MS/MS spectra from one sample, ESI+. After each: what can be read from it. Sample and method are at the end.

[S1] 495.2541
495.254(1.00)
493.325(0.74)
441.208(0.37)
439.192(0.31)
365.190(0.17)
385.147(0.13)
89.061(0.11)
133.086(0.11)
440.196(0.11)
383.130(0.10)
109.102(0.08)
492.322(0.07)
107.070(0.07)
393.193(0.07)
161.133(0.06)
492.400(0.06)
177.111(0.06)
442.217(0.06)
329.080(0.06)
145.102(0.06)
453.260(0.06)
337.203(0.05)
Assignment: Precursor loses C4H8 to 439.192. By mass alone: 107.070 C4H11O3+, 89.061 C4H9O2+. RT = 483 s

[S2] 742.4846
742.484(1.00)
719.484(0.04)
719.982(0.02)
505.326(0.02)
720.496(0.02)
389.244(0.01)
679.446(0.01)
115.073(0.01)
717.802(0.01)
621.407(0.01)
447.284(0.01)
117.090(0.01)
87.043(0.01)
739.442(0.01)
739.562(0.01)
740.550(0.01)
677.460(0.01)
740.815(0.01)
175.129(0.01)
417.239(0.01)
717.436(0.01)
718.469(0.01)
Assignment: By mass alone: 87.043 C4H7O2+. RT = 571 s

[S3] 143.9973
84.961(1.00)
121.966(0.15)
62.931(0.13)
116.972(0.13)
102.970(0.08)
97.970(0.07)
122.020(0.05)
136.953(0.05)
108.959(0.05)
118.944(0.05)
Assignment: Likely inorganic or metal-containing ion. RT = 736 s

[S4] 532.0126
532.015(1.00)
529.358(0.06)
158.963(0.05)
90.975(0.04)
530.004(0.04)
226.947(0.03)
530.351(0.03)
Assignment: Likely inorganic or metal-containing ion. RT = 574 s

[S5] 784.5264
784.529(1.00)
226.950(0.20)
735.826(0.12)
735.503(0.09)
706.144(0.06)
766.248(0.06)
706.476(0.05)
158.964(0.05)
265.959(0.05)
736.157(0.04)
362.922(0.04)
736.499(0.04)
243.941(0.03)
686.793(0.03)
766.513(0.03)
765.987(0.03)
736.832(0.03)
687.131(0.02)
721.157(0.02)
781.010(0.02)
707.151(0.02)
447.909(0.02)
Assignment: Precursor loses H2O to 766.513, C6H6 to 706.476. RT = 707 s

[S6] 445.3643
165.090(1.00) <C10H13O2+>
443.329(0.95)
191.106(0.25) <C12H15O2+>
205.121(0.23) <C13H17O2+>
427.352(0.20)
177.090(0.19) <C11H13O2+>
166.092(0.17)
175.110(0.15)
203.105(0.14) <C13H15O2+>
231.136(0.14)
442.325(0.12)
233.152(0.10) <C15H21O2+>
315.095(0.09)
163.110(0.09)
428.357(0.09)
151.075(0.08) <C9H11O2+>
259.035(0.08)
149.097(0.08) <C10H13O+>
187.107(0.06)
137.095(0.06) <C9H13O+>
173.094(0.06)
213.125(0.06)
Assignment: C29H49O3+; most likely C29H48O3 as [M+H]+. No structure assigned. This scan alone may not settle the call. RT = 496 s.
Possible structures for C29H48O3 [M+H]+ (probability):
- Cc1c(C)c2c(c(C)c1O)CCC(C)(CCCC(C)CCCC(C)CCCC(C)C=O)O2 (in silico) (0.07)
- Cc1c(C)c2c(c(C)c1O)CC(=O)C(C)(CCCC(C)CCCC(C)CCCC(C)C)O2 (0.04)
- Cc1c(C)c2c(c(C)c1O)CCC(C)(CCCC(C)CCCC(C)CCCC1(C)CO1)O2 (in silico) (0.03)
- none of these (0.86)

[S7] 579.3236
262.993(1.00) <C8H8O8P+>
180.989(0.50) <C4H6O6P+>
234.999(0.40) <C7H8O7P+>
244.983(0.19) <C8H6O7P+>
319.056(0.14)
263.997(0.12)
237.050(0.11) <C8H14O6P+>
152.994(0.09) <C3H6O5P+>
162.978(0.09)
219.004(0.09) <C7H8O6P+>
216.988(0.09) <C7H6O6P+>
198.998(0.08)
449.192(0.08) <C20H34O9P+>
375.117(0.06)
281.003(0.04)
393.126(0.04)
236.003(0.04)
293.116(0.04)
577.399(0.04)
207.005(0.04)
337.066(0.04)
275.066(0.04)
Assignment: Tentative composition C28H52O10P+. This ion alone may not settle the call. RT = 492 s

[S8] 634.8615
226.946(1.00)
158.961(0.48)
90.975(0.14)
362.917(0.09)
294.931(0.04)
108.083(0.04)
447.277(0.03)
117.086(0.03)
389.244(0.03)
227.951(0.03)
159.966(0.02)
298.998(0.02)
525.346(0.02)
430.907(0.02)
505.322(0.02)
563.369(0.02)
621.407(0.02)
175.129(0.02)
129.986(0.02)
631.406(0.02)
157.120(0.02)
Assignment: Likely inorganic or metal-containing ion. RT = 665 s

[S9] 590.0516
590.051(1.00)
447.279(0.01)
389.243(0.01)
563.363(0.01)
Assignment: Likely inorganic or metal-containing ion. This scan alone may not settle the call. RT = 615 s

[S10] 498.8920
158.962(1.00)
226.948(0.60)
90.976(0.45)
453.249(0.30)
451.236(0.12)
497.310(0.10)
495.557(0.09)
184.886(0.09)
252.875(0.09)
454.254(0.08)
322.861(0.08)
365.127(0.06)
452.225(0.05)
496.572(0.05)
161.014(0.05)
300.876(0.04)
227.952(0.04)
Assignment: Likely inorganic or metal-containing ion. RT = 583 s

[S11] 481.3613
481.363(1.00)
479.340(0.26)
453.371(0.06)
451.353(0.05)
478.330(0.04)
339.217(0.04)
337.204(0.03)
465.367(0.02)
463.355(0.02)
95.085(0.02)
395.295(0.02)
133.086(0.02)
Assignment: Precursor loses CO to 453.371, CH2O to 451.353. RT = 485 s

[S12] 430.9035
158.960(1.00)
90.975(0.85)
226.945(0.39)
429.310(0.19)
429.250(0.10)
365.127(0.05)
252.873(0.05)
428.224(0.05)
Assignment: Likely inorganic or metal-containing ion. RT = 602 s

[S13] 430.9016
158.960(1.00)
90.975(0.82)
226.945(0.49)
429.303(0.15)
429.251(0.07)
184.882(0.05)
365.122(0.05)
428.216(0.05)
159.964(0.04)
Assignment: Likely inorganic or metal-containing ion. RT = 632 s

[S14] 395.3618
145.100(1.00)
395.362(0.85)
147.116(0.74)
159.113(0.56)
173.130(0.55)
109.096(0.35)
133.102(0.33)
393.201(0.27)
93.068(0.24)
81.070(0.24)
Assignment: Tentative formulas, best first: C24H47N2O2+ (score 0.61, explains 82%). If C24H47N2O2+: fragments: 173.130 C8H17N2O2+, 159.113 C7H15N2O2+, 147.116 C11H15+, 145.100 C11H13+, 133.102 C10H13+, 93.068 C7H9+, 81.070 C6H9+. RT = 556 s

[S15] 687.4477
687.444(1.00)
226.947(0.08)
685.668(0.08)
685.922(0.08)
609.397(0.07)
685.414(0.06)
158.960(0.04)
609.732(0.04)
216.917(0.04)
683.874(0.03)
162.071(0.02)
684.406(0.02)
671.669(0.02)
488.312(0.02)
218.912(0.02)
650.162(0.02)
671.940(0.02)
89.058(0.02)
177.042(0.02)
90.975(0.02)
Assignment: Precursor loses C6H6 to 609.397. By mass alone: 89.058 C4H9O2+. RT = 629 s

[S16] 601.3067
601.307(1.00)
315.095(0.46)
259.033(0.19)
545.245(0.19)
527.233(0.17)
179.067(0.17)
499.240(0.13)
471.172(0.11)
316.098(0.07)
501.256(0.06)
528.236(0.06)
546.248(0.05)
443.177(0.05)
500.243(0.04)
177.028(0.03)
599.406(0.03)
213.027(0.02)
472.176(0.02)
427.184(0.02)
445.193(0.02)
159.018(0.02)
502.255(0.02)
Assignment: C28H51NaO10P+; most likely C28H51O10P as [M+Na]+. No structure assigned. RT = 490 s

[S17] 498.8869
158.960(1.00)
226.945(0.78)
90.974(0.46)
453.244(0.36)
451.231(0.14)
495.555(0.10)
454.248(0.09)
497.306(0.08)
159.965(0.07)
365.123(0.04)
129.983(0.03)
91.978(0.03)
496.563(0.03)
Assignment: Likely inorganic or metal-containing ion. This scan alone may not settle the call. RT = 650 s

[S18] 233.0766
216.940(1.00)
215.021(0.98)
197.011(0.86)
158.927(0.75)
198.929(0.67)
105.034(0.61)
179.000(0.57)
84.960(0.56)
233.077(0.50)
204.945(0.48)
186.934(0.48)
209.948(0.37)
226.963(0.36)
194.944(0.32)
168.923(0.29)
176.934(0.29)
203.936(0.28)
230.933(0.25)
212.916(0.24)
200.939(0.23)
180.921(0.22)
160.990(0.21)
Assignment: Likely inorganic or metal-containing ion. This scan alone may not settle the call. RT = 751 s

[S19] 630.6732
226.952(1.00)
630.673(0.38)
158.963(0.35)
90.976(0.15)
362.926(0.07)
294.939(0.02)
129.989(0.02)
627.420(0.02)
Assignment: Likely inorganic or metal-containing ion. RT = 723 s

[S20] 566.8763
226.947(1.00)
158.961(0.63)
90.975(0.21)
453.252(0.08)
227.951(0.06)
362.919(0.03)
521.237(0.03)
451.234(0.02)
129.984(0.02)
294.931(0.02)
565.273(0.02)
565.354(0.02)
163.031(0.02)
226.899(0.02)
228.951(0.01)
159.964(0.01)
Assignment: Likely inorganic or metal-containing ion. RT = 668 s

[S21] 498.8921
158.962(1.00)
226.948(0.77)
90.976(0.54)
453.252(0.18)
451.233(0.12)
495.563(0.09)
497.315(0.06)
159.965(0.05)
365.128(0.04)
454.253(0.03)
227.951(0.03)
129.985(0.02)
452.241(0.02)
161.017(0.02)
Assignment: Likely inorganic or metal-containing ion. RT = 682 s

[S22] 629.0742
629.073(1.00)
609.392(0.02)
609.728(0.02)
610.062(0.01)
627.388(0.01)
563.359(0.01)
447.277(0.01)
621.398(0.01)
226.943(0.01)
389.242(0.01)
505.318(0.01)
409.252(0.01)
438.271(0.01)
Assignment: Likely inorganic or metal-containing ion. This scan alone may not settle the call. RT = 638 s

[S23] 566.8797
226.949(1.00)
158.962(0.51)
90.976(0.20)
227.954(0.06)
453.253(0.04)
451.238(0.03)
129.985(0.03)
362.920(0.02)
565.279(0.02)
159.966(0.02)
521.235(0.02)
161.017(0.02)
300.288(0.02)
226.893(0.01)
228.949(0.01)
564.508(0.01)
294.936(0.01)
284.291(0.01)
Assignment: Likely inorganic or metal-containing ion. RT = 694 s

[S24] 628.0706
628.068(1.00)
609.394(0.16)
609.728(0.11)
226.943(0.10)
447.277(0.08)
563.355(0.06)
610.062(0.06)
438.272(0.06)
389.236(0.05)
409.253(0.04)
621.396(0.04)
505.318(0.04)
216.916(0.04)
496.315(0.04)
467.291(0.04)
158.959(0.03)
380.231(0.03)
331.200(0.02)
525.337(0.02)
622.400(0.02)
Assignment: Likely inorganic or metal-containing ion. This scan alone may not settle the call. RT = 638 s

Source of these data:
Organism: Homo sapiens
Acquired on: impact
Clinical group: healthy
Material: feces
Extract: methanol-water (1:1)
Method: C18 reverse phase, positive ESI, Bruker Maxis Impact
Title: SEED Grants - - Fecal
Tags: GNPS, SEED Grants, Metabolomics, Fecal
Accession: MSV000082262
